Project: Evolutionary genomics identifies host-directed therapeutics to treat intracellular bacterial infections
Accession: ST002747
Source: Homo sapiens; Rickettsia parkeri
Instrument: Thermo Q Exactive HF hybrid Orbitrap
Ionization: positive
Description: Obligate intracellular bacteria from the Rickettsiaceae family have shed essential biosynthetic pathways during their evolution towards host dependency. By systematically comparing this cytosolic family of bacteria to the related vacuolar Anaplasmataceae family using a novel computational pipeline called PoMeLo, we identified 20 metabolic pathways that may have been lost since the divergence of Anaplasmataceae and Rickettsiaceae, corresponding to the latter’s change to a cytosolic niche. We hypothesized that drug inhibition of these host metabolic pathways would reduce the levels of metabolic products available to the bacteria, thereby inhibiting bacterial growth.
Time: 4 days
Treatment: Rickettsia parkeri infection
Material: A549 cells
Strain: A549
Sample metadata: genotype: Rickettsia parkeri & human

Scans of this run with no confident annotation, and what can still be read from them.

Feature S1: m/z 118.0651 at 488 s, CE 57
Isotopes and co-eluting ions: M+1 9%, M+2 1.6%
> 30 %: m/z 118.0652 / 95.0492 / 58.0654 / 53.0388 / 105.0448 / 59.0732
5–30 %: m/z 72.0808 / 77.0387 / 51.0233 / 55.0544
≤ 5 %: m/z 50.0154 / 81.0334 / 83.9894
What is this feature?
Composition C8H8N+; not identified further.

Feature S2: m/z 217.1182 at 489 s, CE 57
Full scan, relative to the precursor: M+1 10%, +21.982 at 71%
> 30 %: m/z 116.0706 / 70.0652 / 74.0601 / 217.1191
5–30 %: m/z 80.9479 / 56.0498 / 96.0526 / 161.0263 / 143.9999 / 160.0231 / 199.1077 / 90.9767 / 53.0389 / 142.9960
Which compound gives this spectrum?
[M+H]+ of C9H16N2O4; a weak lead is H-thr-pro-oh, CC(O)C(N)C(=O)N1CCCC1C(=O)O or something close to it.
Annotated peaks: 53.0389 = C4H5+; 56.0498 = C3H6N+; 70.0652 = C4H8N+; 74.0601 = C3H8NO+; 116.0706 = C5H10NO2+; 199.1077 = C9H15N2O3+; 217.1191 = C9H17N2O4+ (precursor)
Structure candidates for C9H16N2O4 [M+H]+, most likely first: H-thr-pro-oh, CC(O)C(N)C(=O)N1CCCC1C(=O)O, p=65%; none of these, p=35%

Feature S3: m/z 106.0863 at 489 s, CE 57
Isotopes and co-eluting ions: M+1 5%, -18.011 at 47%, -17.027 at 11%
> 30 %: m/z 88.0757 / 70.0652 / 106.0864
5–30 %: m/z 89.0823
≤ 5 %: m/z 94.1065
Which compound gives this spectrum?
[M+H]+ of C4H11NO2; probably Diethanolamine, OCCNCCO or a near isomer. Likely class: Organonitrogen compounds.
Annotated peaks: 70.0652 = C4H8N+; 88.0757 = C4H10NO+; 106.0864 = C4H12NO2+ (precursor)
Structure candidates for C4H11NO2 [M+H]+, most likely first: Diethanolamine, OCCNCCO, p=46%; none of these, p=54%

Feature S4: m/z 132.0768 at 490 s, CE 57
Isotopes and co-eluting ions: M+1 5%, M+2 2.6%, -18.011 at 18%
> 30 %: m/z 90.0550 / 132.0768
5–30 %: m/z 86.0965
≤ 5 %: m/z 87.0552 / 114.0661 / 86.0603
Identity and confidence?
Likely Creatine, CN(CC(=O)O)C(=N)N (C4H9N3O2, [M+H]+). Likely class: Carboxylic acids and derivatives.
Annotated peaks: 87.0552 = C3H7N2O+; 90.0550 = C3H8NO2+; 132.0768 = C4H10N3O2+ (precursor)
Structure candidates for C4H9N3O2 [M+H]+, most likely first: Creatine, CN(CC(=O)O)C(=N)N, p=89%; none of these, p=11%

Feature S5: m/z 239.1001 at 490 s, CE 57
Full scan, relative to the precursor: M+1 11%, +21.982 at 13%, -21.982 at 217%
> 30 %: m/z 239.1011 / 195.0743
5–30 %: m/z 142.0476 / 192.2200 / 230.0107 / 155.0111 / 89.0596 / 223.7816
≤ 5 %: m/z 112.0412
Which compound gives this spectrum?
Ion C9H16N2NaO4+, likely [M+Na]+ of C9H16N2O4; structure open. This scan alone may not settle the call.
Annotated peaks: 89.0596 = C4H9O2+; 142.0476 = C4H9NNaO3+; 195.0743 = C7H12N2NaO3+; 239.1011 = C9H16N2NaO4+ (precursor)
Structure candidates for C9H16N2O4 [M+Na]+, most likely first: H-thr-pro-oh, CC(O)C(N)C(=O)N1CCCC1C(=O)O, p=40%; prolylthreonine, CC(O)C(NC(=O)C1CCCN1)C(=O)O, p=6%; none of these, p=54%

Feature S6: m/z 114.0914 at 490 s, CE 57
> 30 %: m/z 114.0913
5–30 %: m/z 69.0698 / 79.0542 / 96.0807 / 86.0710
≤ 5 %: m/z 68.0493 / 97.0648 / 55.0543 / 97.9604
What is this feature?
Likely Caprolactam, OC1=NCCCCC1 (C6H11NO, [M+H]+). The spectrum may be mixed.
Annotated peaks: 55.0543 = C4H7+; 68.0493 = C4H6N+; 69.0698 = C5H9+; 79.0542 = C6H7+; 96.0807 = C6H10N+; 97.0648 = C6H9O+; 114.0913 = C6H12NO+ (precursor)
Structure candidates for C6H11NO [M+H]+, most likely first: Caprolactam, OC1=NCCCCC1, p=70%; Cyclohexanone oxime, ON=C1CCCCC1, p=7%; none of these, p=23%

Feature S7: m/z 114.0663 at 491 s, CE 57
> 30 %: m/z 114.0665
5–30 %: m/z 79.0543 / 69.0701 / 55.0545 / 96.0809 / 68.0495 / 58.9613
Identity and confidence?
Ion C4H8N3O+, likely [M+H]+ of C4H7N3O; structure open. The spectrum may be mixed.

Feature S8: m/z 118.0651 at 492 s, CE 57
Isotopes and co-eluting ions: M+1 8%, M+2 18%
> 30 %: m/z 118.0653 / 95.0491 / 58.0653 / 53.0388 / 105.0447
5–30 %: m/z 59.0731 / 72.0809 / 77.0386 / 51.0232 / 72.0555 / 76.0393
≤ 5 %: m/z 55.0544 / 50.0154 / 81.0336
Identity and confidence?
Composition C8H8N+; not identified further.

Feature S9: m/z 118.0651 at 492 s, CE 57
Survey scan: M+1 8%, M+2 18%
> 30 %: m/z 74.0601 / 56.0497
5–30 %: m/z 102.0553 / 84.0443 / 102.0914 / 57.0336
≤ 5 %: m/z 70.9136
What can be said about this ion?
Composition C8H8N+; not identified further. This scan alone may not settle the call. Much of the strong signal is not assigned to this ion.

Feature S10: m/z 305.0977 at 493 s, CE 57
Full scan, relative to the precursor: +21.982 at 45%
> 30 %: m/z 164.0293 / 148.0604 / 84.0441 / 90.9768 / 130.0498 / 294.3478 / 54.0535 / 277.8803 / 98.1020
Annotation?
Ion C11H17N2O8+, likely [M+H]+ of C11H16N2O8; structure open. Much of the strong signal is not assigned to this ion.

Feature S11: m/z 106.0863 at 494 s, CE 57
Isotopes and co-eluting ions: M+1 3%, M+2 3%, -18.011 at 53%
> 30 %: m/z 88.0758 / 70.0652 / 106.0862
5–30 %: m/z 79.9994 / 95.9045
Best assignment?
Ion C4H12NO2+, likely [M+H]+ of C4H11NO2; structure open.
Annotated peaks: 70.0652 = C4H8N+; 88.0758 = C4H10NO+; 106.0862 = C4H12NO2+ (precursor)
Structure candidates for C4H11NO2 [M+H]+, most likely first: Diethanolamine, OCCNCCO, p=38%; none of these, p=62%

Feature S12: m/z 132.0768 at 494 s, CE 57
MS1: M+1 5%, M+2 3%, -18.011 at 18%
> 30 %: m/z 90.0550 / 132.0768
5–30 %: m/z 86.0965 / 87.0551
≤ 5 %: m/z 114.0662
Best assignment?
Likely Creatine, CN(CC(=O)O)C(=N)N (C4H9N3O2, [M+H]+). Likely class: Carboxylic acids and derivatives.
Annotated peaks: 87.0551 = C3H7N2O+; 90.0550 = C3H8NO2+; 132.0768 = C4H10N3O2+ (precursor)
Structure candidates for C4H9N3O2 [M+H]+, most likely first: Creatine, CN(CC(=O)O)C(=N)N, p=88%; none of these, p=12%

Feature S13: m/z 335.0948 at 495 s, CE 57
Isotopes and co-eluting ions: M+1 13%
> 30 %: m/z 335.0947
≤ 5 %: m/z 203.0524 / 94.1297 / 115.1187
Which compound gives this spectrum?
Ion C11H20NaO10+, likely [M+Na]+ of C11H20O10; structure open.
Annotated peaks: 203.0524 = C6H12NaO6+; 335.0947 = C11H20NaO10+ (precursor)
Structure candidates for C11H20O10 [M+Na]+, most likely first: Vicianose, OC1COC(OCC2OC(O)C(O)C(O)C2O)C(O)C1O, p=25%; Glcp-(1<->1)-Xylp, OCC1OC(OC2OCC(O)C(O)C2O)C(O)C(O)C1O, p=3%; none of these, p=72%

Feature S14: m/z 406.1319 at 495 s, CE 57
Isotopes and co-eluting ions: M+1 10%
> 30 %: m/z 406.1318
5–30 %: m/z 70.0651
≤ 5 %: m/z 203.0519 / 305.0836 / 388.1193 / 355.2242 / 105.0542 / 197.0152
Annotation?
[M+Na]+ of C14H25NO11; probably Gal.beta.1-4GlcNAc, CC(=O)NC1C(O)OC(CO)C(OC2OC(CO)C(O)C(O)C2O)C1O or a near isomer.
Annotated peaks: 70.0651 = C4H8N+; 105.0542 = C4H9O3+; 203.0519 = C6H12NaO6+; 305.0836 = C10H18NaO9+; 406.1318 = C14H25NNaO11+ (precursor)
Structure candidates for C14H25NO11 [M+Na]+, most likely first: Gal.beta.1-4GlcNAc, CC(=O)NC1C(O)OC(CO)C(OC2OC(CO)C(O)C(O)C2O)C1O, p=36%; beta-Galf-(1->4)-GlcpNAc, CC(=O)NC1C(O)OC(CO)C(OC2OC(C(O)CO)C(O)C2O)C1O, p=12%; beta-Galp-(1->6)-GlcNAcp, CC(=O)NC1C(O)OC(COC2OC(CO)C(O)C(O)C2O)C(O)C1O, p=8%; Glycan Lacto-N-biose, CC(=O)NC1C(O)OC(CO)C(O)C1OC1OC(CO)C(O)C(O)C1O, p=7%; CC(=O)NC1C(O)OC(COC2OC(C(O)CO)C(O)C2O)C(O)C1O, p=6%; none of these, p=31%

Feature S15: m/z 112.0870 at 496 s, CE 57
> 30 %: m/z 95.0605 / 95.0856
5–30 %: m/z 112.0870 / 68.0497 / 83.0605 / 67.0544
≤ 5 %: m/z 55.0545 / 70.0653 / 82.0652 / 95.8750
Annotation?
Likely Histamine, NCCc1c[nH]cn1 (C5H9N3, [M+H]+). The spectrum may be mixed.
Annotated peaks: 55.0545 = C4H7+; 68.0497 = C4H6N+; 70.0653 = C4H8N+; 83.0605 = C4H7N2+; 95.0605 = C5H7N2+; 112.0870 = C5H10N3+ (precursor)
Structure candidates for C5H9N3 [M+H]+, most likely first: Histamine, NCCc1c[nH]cn1, p=81%; none of these, p=19%
